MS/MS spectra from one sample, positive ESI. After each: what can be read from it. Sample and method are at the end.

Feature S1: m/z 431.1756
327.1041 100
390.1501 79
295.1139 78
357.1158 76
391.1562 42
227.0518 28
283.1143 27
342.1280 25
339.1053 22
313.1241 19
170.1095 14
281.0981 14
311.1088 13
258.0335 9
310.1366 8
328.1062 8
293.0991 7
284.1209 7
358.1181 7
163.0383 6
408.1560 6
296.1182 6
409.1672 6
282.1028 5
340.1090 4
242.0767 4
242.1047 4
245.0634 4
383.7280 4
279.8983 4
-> Tentative formulas, best first: C21H27N4O4S+ (94% of fragment height). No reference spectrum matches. RT 420 s.

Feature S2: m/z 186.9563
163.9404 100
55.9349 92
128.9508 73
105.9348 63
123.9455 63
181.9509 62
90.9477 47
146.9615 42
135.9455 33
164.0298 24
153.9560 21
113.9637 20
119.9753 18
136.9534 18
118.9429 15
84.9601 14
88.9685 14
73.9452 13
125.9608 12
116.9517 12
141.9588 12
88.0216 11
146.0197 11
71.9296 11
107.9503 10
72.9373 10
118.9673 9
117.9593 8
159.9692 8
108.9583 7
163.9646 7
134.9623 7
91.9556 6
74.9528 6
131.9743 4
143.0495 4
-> Reads as inorganic or metal-containing ion. (p = 0.80). RT 421 s.

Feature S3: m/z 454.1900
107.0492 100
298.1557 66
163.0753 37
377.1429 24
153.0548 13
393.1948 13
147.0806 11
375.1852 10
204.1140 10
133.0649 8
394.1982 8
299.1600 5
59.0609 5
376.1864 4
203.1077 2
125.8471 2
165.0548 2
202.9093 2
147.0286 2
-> Small ions: 153.0548 C8H9O3+, 107.0492 C7H7O+. No formula scored well. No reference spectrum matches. RT 419 s.

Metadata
Mass spectrometer: Q-Exactive plus
Study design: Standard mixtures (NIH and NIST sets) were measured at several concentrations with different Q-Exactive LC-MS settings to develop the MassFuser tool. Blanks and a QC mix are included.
Dose: concentration level 1
Material: NIH standard mixture
Method: MS1 resolution 17K, TOP8
Run type: standard
Data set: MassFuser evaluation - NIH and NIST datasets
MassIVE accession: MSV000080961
